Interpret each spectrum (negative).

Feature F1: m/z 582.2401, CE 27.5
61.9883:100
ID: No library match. No confident formula.

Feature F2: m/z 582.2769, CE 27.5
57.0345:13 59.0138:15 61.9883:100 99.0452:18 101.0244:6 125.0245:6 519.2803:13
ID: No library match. No confident formula. Small ions: 125.0245 C6H5O3-, 101.0244 C4H5O3-, 99.0452 C5H7O2-, 59.0138 C2H3O2-, 57.0345 C3H5O-.

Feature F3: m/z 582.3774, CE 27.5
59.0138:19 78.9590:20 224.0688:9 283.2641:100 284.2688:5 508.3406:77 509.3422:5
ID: A weak lead: LPC 18:0, C26H54NO7P, [M+CH3COO]-.

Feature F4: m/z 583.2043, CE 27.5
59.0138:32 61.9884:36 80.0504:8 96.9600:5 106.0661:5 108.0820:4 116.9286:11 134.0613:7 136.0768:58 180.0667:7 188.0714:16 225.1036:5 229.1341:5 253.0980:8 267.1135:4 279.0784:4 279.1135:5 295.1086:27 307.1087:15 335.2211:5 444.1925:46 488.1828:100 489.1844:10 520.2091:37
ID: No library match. No confident formula. Small ions: 136.0768 C8H10NO-, 80.0504 C5H6N-, 59.0138 C2H3O2-.

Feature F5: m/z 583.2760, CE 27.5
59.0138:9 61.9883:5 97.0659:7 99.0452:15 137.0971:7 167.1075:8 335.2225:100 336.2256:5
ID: Ion C29H43O12-, likely [M-H]- of C29H44O12; structure open.

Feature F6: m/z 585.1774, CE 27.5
65.0033:17[C4HO-] 83.0139:6[C4H3O2-] 107.0139:24 109.0294:11[C6H5O2-] 116.9285:20 125.0243:6[C6H5O3-] 134.0374:25[C8H6O2-•] 135.0453:8[C8H7O2-] 149.0607:24[C9H9O2-] 151.0036:100 173.0609:4[C11H9O2-] 282.0900:5 283.0975:17[C17H15O4-] 321.1118:4 433.1649:43 459.1453:7[C27H23O7- (loss of C6H6O3)] 585.1755:55[precursor]
ID: Best ion formula, uncertain: C33H29O10-. Estimated probability 0.84.

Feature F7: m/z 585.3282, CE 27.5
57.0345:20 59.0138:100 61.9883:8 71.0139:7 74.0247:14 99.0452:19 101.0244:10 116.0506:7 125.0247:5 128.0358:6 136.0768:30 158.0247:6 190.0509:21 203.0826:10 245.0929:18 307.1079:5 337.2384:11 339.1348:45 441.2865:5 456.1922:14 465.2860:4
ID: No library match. No confident formula. Small ions: 136.0768 C8H10NO-, 128.0358 C5H6NO3-, 116.0506 C8H6N-, 101.0244 C4H5O3-, 99.0452 C5H7O2-, 74.0247 C2H4NO2-, 71.0139 C3H3O2-, 59.0138 C2H3O2-, 57.0345 C3H5O-.

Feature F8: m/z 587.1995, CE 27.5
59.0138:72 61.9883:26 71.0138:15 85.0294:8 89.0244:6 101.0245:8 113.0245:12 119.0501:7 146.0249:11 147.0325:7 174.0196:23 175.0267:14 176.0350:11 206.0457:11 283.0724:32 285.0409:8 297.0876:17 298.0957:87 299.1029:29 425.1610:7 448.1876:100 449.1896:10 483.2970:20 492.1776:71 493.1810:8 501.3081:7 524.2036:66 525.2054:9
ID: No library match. No confident formula. Small ions: 119.0501 C8H7O-, 113.0245 C5H5O3-, 101.0245 C4H5O3-, 89.0244 C3H5O3-, 85.0294 C4H5O2-, 71.0138 C3H3O2-, 59.0138 C2H3O2-.

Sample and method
Study organism: Sedum alfredii
Acquired on: Q Exactive
Dataset: Reference metabolome of Sedum alfredii, several tissues, redundant spectra removed
